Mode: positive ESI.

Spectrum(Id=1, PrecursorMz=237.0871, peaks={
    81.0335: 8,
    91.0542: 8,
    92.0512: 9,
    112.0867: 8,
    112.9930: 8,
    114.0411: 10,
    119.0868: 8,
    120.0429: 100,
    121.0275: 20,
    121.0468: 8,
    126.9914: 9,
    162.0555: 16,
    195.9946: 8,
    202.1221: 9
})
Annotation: Ion formula C11H13N2O4+; adduct and structure open. A better scan would help confirm this. Retention time: 99 s.

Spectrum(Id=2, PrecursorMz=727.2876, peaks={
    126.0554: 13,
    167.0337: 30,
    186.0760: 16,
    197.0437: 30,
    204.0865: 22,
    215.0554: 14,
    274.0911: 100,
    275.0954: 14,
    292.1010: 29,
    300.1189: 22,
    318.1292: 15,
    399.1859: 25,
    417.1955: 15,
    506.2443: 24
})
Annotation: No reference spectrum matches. Candidate ion formulas, none certain: C28H47N4O18+, score 0.10. Low-mass fragments fit 126.0554 C6H8NO2+. Retention time: 44 s.

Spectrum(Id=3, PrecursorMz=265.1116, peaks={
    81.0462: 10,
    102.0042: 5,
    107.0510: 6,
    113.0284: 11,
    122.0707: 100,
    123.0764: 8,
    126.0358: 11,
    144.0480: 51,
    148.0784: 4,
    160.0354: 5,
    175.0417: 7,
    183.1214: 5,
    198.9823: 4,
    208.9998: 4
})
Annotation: Ion formula C12H17N4OS+; adduct and structure open. Likely class: Diazines. A better scan would help confirm this. Retention time: 52 s.
Peak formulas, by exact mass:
122.0707 C6H8N3+
144.0480 C6H10NOS+
148.0784 C6H14NOS+

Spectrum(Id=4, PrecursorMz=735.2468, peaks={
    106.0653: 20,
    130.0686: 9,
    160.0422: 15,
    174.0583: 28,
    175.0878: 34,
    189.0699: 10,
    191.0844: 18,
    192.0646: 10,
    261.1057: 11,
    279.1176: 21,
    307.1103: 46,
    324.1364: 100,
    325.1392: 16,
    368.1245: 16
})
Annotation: Ion formula probably C32H43N6O10S2+. Likely class: Carboxylic acids and derivatives. Retention time: 86 s.
Candidates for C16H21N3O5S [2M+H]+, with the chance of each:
CC1(C)SC(C(NC(=O)C(N)c2ccccc2)C(=O)O)NC1C(=O)O 0.30
something else 0.70
Peak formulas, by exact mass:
106.0653 C7H8N+
130.0686 C6H12NS+
160.0422 C6H10NO2S+
174.0583 C7H12NO2S+
189.0699 C15H9+
192.0646 C10H10NO3+
261.1057 C14H17N2OS+

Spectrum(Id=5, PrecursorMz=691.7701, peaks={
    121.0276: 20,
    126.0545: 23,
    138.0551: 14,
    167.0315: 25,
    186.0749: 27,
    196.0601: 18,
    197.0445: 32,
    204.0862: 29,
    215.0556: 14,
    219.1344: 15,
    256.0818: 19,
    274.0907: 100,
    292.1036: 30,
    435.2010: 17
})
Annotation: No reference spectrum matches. No formula scored well. Low-mass fragments fit 138.0551 C7H8NO2+. Retention time: 55 s.

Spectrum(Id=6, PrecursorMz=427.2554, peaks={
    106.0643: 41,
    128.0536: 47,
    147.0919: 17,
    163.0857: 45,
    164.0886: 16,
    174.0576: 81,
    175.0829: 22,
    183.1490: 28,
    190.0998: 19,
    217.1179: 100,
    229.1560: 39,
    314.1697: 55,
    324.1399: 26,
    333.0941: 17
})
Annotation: Ion formula probably C20H35N4O6+. A better scan would help confirm this. Retention time: 103 s.
Peak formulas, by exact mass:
106.0643 C7H8N+
147.0919 C9H11N2+
163.0857 C9H11N2O+
175.0829 C5H11N4O3+
183.1490 C10H19N2O+
217.1179 C9H17N2O4+
229.1560 C14H19N3+•
314.1697 C14H24N3O5+

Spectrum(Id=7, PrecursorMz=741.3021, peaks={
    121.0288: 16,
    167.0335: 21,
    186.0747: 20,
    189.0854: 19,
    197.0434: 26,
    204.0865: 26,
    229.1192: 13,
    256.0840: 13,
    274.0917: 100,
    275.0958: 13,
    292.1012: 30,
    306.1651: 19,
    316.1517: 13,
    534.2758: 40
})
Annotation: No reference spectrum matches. No formula scored well. Retention time: 92 s.

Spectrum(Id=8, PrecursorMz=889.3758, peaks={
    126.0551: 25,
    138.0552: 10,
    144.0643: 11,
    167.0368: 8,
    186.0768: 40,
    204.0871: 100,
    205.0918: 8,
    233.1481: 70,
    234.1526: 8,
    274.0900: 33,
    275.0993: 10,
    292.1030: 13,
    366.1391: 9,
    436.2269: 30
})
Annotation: Ion formula probably C35H61N4O22+. Retention time: 73 s.
Peak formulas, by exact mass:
126.0551 C6H8NO2+
138.0552 C7H8NO2+
144.0643 C6H10NO3+
204.0871 C8H14NO5+
233.1481 C10H21N2O4+
292.1030 C11H18NO8+
366.1391 C14H24NO10+

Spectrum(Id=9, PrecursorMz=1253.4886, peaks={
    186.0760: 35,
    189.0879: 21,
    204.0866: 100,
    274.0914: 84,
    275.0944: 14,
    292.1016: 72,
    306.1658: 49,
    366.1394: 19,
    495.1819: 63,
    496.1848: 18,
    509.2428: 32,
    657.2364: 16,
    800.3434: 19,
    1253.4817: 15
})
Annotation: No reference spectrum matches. No formula scored well. Retention time: 47 s.

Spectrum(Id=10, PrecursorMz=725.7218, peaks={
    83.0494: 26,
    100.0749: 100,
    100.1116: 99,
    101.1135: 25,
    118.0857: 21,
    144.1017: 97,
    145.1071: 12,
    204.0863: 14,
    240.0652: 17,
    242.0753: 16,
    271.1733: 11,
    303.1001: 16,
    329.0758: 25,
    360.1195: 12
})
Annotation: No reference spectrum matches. No formula scored well. Low-mass fragments fit 144.1017 C7H14NO2+, 118.0857 C5H12NO2+, 100.1116 C6H14N+, 83.0494 C5H7O+. Retention time: 99 s.

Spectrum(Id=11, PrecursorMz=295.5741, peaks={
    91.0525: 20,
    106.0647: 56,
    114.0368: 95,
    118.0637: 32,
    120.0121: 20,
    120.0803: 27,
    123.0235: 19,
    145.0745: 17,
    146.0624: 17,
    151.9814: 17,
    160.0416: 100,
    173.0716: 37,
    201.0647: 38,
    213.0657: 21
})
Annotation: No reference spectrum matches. No formula scored well. Retention time: 102 s.

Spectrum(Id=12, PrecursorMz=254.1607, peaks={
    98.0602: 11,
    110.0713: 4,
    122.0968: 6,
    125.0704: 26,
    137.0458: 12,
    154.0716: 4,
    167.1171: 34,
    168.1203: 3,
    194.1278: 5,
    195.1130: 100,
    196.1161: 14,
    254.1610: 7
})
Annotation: [M+H]+ of C11H19N5O2; a weak lead is Verpacamide A, NC(N)=NCCCC1NC(=O)C2CCCN2C1=O or something close to it. Likely class: Carboxylic acids and derivatives. Retention time: 37 s.
Candidates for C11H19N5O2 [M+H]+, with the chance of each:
Verpacamide A, NC(N)=NCCCC1NC(=O)C2CCCN2C1=O 0.66
something else 0.34
Peak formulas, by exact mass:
98.0602 C5H8NO+
122.0968 C8H12N+
125.0704 C6H9N2O+
137.0458 C5H5N4O+
154.0716 C5H8N5O+
167.1171 C9H15N2O+
194.1278 C10H16N3O+
195.1130 C10H15N2O2+
254.1610 C11H20N5O2+ precursor

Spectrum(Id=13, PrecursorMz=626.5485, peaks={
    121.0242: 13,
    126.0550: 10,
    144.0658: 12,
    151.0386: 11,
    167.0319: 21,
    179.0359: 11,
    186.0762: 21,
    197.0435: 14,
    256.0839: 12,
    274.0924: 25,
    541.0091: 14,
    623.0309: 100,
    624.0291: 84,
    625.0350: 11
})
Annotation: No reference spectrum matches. No formula scored well. Low-mass fragments fit 144.0658 C6H10NO3+, 126.0550 C6H8NO2+. Retention time: 59 s.

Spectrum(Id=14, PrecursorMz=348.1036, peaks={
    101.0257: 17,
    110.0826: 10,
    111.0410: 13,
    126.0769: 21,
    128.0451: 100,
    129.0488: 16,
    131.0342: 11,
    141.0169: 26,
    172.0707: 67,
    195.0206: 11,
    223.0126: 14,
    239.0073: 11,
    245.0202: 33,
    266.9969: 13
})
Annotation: Likely formula C12H17N3O9 ([M+H]+, ion C12H18N3O9+). Retention time: 30 s.
Candidates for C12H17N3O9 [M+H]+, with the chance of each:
Cc1ncc([N+](=O)[O-])n1CCOC1OC(C(=O)O)C(O)C(O)C1O 0.40
Cc1nc([N+](=O)[O-])cn1CCOC1OC(C(=O)O)C(O)C(O)C1O (in silico) 0.06
something else 0.54
Peak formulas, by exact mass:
128.0451 C4H6N3O2+
131.0342 C5H7O4+
141.0169 C4H3N3O3+•
172.0707 C6H10N3O3+

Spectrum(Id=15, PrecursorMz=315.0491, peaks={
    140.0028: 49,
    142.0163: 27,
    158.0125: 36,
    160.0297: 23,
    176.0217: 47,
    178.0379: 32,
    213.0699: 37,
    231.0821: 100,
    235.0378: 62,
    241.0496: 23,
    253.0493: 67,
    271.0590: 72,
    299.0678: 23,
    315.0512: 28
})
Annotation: Ion formula C16H11O7+; adduct and structure open. A better scan would help confirm this. Some main peaks are unassigned, so the spectrum may be mixed. Retention time: 24 s.

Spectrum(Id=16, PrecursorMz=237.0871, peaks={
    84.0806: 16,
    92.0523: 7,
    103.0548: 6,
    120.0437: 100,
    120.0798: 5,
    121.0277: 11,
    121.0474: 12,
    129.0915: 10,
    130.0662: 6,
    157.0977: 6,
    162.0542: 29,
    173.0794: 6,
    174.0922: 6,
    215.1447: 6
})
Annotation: Tentatively 2-[(4-acetamidobenzoyl)amino]acetic acid, CC(=O)Nc1ccc(C(=O)NCC(=O)O)cc1 (C11H12N2O4, [M+H]+). Likely class: Benzene and substituted derivatives. A better scan would help confirm this. Retention time: 91 s.
Candidates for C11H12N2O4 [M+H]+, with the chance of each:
2-[(4-acetamidobenzoyl)amino]acetic acid, CC(=O)Nc1ccc(C(=O)NCC(=O)O)cc1 0.68
something else 0.32
Peak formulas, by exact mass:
84.0806 C5H10N+
103.0548 C8H7+
120.0437 C7H6NO+
120.0798 C8H10N+
121.0277 C7H5O2+
162.0542 C9H8NO2+

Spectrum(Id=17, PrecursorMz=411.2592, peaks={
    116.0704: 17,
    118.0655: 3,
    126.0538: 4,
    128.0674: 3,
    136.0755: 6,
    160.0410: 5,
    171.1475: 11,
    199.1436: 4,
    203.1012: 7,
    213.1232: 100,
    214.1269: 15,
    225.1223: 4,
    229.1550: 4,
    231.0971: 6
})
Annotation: [M+H]+ of C20H34N4O5; a weak lead is CC(C)C(N)C(=O)NC(C(=O)N1CCCC1C(=O)N1CCCC1C(=O)O)C(C)C or something close to it. Likely class: Polypeptides. Retention time: 99 s.
Candidates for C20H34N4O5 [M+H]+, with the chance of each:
CC(C)C(N)C(=O)NC(C(=O)N1CCCC1C(=O)N1CCCC1C(=O)O)C(C)C 0.69
something else 0.31
Peak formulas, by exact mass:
116.0704 C5H10NO2+
126.0538 C6H8NO2+
136.0755 C8H10NO+
199.1436 C10H19N2O2+
203.1012 C8H15N2O4+
213.1232 C10H17N2O3+
225.1223 C11H17N2O3+
231.0971 C9H15N2O5+

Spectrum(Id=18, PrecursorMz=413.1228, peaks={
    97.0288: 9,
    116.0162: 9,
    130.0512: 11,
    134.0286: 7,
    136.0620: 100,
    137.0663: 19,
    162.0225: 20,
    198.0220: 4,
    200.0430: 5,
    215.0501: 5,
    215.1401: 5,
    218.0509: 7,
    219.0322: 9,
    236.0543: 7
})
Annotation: Ion formula probably C15H21N6O6S+. Likely class: 5'-deoxyribonucleosides. Retention time: 45 s.
Peak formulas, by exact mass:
97.0288 C5H5O2+
116.0162 C4H6NOS+
136.0620 C5H6N5+
162.0225 C5H8NO3S+
198.0220 C8H8NO3S+
218.0509 C5H8N5O5+
236.0543 C11H10NO5+

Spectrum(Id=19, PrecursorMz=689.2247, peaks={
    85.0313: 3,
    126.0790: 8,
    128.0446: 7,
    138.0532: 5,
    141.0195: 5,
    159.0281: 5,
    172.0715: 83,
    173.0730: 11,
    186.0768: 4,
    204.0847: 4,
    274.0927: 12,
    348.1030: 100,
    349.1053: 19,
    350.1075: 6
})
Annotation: Ion formula probably C25H41N2O20+. A better scan would help confirm this. Retention time: 48 s.

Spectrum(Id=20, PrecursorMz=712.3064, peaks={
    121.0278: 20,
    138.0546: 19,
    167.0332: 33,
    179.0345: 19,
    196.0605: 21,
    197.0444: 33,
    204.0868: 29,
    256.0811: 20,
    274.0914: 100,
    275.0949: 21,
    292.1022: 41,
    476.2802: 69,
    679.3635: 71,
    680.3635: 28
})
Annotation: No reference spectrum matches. No formula scored well. Low-mass fragments fit 138.0546 C7H8NO2+. Retention time: 51 s.

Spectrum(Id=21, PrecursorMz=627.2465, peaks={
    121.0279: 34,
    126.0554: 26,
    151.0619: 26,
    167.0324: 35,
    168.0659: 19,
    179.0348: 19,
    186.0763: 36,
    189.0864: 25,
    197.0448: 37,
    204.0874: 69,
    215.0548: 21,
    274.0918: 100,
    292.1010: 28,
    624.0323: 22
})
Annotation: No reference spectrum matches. No formula scored well. Low-mass fragments fit 168.0659 C8H10NO3+, 126.0554 C6H8NO2+. Retention time: 45 s.

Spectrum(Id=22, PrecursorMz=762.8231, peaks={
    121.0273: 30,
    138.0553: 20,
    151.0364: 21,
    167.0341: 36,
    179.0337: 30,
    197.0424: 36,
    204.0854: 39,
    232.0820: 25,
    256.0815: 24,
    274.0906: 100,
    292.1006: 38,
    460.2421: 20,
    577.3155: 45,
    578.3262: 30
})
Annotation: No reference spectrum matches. No formula scored well. Low-mass fragments fit 138.0553 C7H8NO2+. Retention time: 80 s.

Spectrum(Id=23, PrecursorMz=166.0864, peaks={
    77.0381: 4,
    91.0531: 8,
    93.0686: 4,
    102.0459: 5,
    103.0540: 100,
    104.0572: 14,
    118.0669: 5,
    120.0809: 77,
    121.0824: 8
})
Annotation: [M+H]+ of C9H11NO2, probably Phenylalanine, NC(Cc1ccccc1)C(=O)O. A better scan would help confirm this. Retention time: 38 s.
Candidates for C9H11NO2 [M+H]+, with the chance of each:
Phenylalanine, NC(Cc1ccccc1)C(=O)O 0.83
something else 0.17
Peak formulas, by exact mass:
91.0531 C7H7+ benzyl/tropylium
103.0540 C8H7+
120.0809 C8H10N+ phenylalanine immonium

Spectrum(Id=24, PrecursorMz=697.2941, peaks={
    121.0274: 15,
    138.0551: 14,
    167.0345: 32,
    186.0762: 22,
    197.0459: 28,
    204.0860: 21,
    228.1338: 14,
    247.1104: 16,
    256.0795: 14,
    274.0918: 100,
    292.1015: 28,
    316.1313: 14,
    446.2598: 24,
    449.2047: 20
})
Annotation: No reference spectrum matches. No formula scored well. Low-mass fragments fit 138.0551 C7H8NO2+. Retention time: 99 s.

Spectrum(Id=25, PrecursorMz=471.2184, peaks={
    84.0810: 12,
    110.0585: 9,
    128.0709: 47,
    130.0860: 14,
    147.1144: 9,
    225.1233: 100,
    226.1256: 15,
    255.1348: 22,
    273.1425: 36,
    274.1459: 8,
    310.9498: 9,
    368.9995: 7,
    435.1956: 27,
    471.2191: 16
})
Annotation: Ion formula probably C18H35N2O12+. A better scan would help confirm this. Retention time: 19 s.
Peak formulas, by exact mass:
84.0810 C5H10N+
128.0709 C6H10NO2+
130.0860 C6H12NO2+
225.1233 C11H17N2O3+
435.1956 C18H31N2O10+
471.2191 C18H35N2O12+ precursor

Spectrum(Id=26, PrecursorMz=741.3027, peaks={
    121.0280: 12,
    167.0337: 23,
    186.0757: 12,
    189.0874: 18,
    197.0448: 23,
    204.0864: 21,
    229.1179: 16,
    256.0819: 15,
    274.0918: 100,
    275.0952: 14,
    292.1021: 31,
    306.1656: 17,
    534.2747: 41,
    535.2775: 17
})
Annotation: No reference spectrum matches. Candidate ion formulas, none certain: C29H49N4O18+, score 0.65. The first would be C29H48N4O18 as [M+H]+. Assuming C29H49N4O18+: assigned ions: 534.2747 C21H44NO14+, 306.1656 C12H24N3O6+, 292.1021 C11H18NO8+, 274.0918 C11H16NO7+, 256.0819 C11H14NO6+, 229.1179 C10H17N2O4+, 204.0864 C8H14NO5+, 189.0874 C7H13N2O4+, 186.0757 C8H12NO4+, 167.0337 C8H7O4+, 121.0280 C7H5O2+. Retention time: 94 s.

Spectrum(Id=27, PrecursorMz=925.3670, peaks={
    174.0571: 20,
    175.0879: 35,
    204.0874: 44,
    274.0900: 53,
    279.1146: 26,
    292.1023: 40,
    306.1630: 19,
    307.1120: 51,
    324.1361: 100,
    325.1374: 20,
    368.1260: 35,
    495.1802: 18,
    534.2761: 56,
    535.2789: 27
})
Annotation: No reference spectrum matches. No formula scored well. Retention time: 93 s.

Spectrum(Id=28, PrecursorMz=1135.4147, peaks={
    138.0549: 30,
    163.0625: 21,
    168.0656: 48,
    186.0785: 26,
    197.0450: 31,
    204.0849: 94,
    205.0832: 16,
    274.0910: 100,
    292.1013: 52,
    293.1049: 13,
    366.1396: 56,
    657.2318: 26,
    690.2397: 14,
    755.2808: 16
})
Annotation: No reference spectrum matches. No formula scored well. Low-mass fragments fit 168.0656 C8H10NO3+, 138.0549 C7H8NO2+. Retention time: 59 s.

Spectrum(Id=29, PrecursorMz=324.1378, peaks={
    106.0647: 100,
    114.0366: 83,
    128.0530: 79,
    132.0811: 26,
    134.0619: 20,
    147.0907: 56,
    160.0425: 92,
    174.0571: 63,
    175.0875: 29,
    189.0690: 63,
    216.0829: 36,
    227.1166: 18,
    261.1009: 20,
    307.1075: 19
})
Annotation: [M+H]+ of C15H21N3O3S, probably CC1(C)SC(CNC(=O)C(N)c2ccccc2)NC1C(=O)O. Retention time: 94 s.
Candidates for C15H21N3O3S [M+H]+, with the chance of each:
CC1(C)SC(CNC(=O)C(N)c2ccccc2)NC1C(=O)O 0.77
something else 0.23
Peak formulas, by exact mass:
106.0647 C7H8N+ from *C(N)c1ccccc1
114.0366 C5H8NS+
128.0530 C6H10NS+
132.0811 C9H10N+
147.0907 C9H11N2+
160.0425 C6H10NO2S+ from *C1NC(C(=O)O)C(C)(C)S1
174.0571 C7H12NO2S+ from *CC1NC(C(=O)O)C(C)(C)S1
189.0690 C7H13N2O2S+ from *NCC1NC(C(=O)O)C(C)(C)S1
216.0829 C13H14NS+
227.1166 C14H15N2O+

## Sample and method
Sample origin: Mus musculus
MS platform: impact
Material: feces
Genotype: ApoE knockout
Data set: ApoE-Knockout Mice Hypoxia Antibiotics
